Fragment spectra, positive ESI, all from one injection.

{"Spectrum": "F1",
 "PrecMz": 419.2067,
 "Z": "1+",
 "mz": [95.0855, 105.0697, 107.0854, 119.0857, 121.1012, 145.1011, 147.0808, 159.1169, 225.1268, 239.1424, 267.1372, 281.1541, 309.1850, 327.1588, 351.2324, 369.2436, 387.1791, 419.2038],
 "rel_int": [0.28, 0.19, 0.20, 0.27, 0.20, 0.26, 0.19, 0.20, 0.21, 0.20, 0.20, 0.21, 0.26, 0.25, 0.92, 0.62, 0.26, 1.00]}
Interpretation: Losses from the precursor: CH4O to 387.1791, C6H12O6 to 239.1424. Low-mass fragments fit 159.1169 C12H15+, 145.1011 C11H13+, 121.1012 C9H13+, 119.0857 C9H11+, 107.0854 C8H11+, 105.0697 C8H9+, 95.0855 C7H11+. RT 9.8 min.

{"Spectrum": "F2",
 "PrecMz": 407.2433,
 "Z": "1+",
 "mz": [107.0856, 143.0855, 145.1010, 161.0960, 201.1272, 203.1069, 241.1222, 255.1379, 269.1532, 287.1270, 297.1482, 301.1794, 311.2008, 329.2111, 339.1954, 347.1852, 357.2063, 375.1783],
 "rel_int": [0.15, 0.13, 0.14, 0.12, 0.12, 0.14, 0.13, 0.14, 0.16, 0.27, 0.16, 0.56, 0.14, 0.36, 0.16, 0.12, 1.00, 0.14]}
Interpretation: Likely formula C23H34O6 ([M+H]+, ion C23H35O6+). RT 9.9 min.
Peaks:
- 107.0856 C8H11+
- 143.0855 C11H11+
- 145.1010 C11H13+
- 161.0960 C11H13O+
- 201.1272 C14H17O+
- 203.1069 C13H15O2+
- 301.1794 C19H25O3+
- 311.2008 C21H27O2+ loss of C2H8O4
- 329.2111 C21H29O3+ loss of C2H6O3
- 339.1954 C22H27O3+ loss of CH8O3
- 347.1852 C20H27O5+ loss of C3H8O
- 357.2063 C22H29O4+ loss of CH6O2

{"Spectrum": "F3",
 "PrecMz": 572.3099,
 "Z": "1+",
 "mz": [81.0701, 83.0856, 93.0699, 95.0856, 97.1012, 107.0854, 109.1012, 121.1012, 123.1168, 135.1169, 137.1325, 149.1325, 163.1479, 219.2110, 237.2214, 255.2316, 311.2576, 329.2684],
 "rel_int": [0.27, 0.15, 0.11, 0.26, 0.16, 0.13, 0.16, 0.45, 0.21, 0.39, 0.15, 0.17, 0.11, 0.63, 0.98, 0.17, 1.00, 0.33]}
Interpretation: Likely the lipid SQMG 16:1 (C25H46O11S, [M+NH4]+). RT 9.9 min.
Peaks:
- 81.0701 C6H9+
- 83.0856 C6H11+
- 93.0699 C7H9+
- 95.0856 C7H11+
- 97.1012 C7H13+
- 107.0854 C8H11+
- 109.1012 C8H13+
- 121.1012 C9H13+
- 123.1168 C9H15+
- 135.1169 C10H15+
- 137.1325 C10H17+
- 149.1325 C11H17+
- 163.1479 C12H19+
- 219.2110 C16H27+
- 237.2214 C16H29O+
- 255.2316 C16H31O2+
- 311.2576 C19H35O3+
- 329.2684 C19H37O4+

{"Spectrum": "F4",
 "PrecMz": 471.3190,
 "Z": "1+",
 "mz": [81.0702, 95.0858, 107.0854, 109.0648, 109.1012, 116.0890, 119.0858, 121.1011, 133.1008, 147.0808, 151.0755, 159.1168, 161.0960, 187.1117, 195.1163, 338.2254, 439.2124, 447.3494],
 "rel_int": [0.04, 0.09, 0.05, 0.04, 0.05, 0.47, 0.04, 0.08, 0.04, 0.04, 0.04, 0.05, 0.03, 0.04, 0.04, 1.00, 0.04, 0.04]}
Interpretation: Low-mass fragments fit 121.1011 C9H13+, 95.0858 C7H11+. RT 9.9 min.

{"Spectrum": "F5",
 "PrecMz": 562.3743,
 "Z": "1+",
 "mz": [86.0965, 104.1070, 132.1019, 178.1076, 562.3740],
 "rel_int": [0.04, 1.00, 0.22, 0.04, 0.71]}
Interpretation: Tentatively LDGCC 22:6, CCC=CCC=CCC=CCC=CCC=CCC=CCCC(=O)OCC(O)COC(OCC[N+](C)(C)C)C(=O)[O-] or a related isomer (C32H51NO7, [M+H]+). Likely class: Glycerolipids. RT 10.0 min.
Peaks:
- 104.1070 C5H14NO+
- 132.1019 C6H14NO2+
- 178.1076 C7H16NO4+
- 562.3740 C32H52NO7+ (precursor)
Structure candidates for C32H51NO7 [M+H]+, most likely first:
- LDGCC 22:6, CCC=CCC=CCC=CCC=CCC=CCC=CCCC(=O)OCC(O)COC(OCC[N+](C)(C)C)C(=O)[O-], p=67%
- CCC=CCC=CCC=CCC=CCC=CCC=CCCC(=O)OC(CO)COC(OCC[N+](C)(C)C)C(=O)[O-] (in silico), p=3%
- not listed, p=30%

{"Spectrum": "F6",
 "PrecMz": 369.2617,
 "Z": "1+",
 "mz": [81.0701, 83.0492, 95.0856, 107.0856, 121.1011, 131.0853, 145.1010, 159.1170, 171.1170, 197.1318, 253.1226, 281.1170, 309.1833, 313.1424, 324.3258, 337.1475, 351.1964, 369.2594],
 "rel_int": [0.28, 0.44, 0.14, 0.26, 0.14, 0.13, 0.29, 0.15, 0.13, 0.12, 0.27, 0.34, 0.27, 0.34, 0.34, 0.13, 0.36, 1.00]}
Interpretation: Composition C19H38NaO5+; not identified further. Another ion of the same compound would help confirm this. RT 10.0 min.

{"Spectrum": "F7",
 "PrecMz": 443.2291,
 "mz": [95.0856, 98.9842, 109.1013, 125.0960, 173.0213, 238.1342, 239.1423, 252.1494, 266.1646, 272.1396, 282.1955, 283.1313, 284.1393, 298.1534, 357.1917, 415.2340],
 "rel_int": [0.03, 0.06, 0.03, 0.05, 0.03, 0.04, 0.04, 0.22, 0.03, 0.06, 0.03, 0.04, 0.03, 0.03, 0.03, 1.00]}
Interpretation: Best ion formula, uncertain: C23H31N4O5+. RT 10.0 min.
Peaks:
- 125.0960 C8H13O+
- 239.1423 C17H19O+
- 252.1494 C16H18N3+
- 272.1396 C15H18N3O2+
- 415.2340 C22H31N4O4+ loss of CO

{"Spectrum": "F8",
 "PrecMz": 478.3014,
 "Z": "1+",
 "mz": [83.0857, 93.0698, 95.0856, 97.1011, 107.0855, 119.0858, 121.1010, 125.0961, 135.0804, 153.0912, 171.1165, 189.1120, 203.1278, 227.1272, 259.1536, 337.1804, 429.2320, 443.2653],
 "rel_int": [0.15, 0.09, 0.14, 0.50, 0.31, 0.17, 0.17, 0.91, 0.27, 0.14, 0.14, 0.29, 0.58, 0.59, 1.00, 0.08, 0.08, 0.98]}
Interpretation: Best ion formula, uncertain: C23H44NO9+. RT 10.1 min.
Peaks:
- 83.0857 C6H11+
- 93.0698 C7H9+
- 95.0856 C7H11+
- 97.1011 C7H13+
- 107.0855 C8H11+
- 119.0858 C9H11+
- 121.1010 C9H13+
- 125.0961 C8H13O+
- 135.0804 C9H11O+
- 153.0912 C9H13O2+
- 171.1165 C13H15+
- 189.1120 C9H17O4+
- 203.1278 C10H19O4+
- 227.1272 C12H19O4+
- 259.1536 C13H23O5+
- 443.2653 C23H39O8+ loss of H2O + NH3

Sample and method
Source given for the study: environmental samples
Acquired on: Q Exactive
Material: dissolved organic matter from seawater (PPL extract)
Extract: solid phase extraction (PPL), methanol
Method: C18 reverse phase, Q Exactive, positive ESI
Title: Lab ETNP 2017 and 2018
Keywords: DOM, marine metabolomes
